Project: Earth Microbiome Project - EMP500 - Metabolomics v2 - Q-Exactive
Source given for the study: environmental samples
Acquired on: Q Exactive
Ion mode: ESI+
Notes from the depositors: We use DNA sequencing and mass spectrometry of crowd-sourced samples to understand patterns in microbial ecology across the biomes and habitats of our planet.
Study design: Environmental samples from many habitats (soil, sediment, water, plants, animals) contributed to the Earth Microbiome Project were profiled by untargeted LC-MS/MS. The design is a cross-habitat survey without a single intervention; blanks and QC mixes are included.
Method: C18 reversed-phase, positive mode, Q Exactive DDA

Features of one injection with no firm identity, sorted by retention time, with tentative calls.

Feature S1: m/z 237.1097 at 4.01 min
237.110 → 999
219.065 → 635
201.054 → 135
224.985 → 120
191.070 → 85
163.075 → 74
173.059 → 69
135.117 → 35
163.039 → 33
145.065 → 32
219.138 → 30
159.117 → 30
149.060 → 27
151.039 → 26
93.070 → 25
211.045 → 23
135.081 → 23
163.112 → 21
Ion formula probably C11H18NaO4+. This ion alone may not settle the call.

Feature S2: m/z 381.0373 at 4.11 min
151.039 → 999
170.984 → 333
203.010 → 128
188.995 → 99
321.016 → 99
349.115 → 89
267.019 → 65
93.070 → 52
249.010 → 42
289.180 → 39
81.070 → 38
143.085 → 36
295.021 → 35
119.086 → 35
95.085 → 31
Tentative formulas, best first: C17H14ClO8+ 0.25. Fragments with one fitting formula: 93.070 C7H9+.

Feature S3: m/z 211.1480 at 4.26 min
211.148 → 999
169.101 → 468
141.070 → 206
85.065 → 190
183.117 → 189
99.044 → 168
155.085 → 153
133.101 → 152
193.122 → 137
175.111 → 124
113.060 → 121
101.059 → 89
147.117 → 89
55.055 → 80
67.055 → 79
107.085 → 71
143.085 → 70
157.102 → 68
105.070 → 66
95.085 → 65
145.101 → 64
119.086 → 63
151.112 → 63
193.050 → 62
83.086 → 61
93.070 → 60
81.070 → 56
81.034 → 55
Ion formula probably C16H19+.
Assigned peaks: 211.148: C16H19+ (precursor) | 183.117: C14H15+ (loss of C2H4) | 169.101: C13H13+ (loss of C3H6) | 157.102: C12H13+ (loss of C4H6) | 155.085: C12H11+ (loss of C4H8) | 147.117: C11H15+ (loss of C5H4) | 145.101: C11H13+ (loss of C5H6) | 143.085: C11H11+ (loss of C5H8) | 141.070: C11H9+ (loss of C5H10) | 133.101: C10H13+ (loss of C6H6) | 119.086: C9H11+ (loss of C7H8) | 107.085: C8H11+ | 105.070: C8H9+ | 95.085: C7H11+ | 93.070: C7H9+ | 83.086: C6H11+ | 81.070: C6H9+ | 67.055: C5H7+ | 55.055: C4H7+
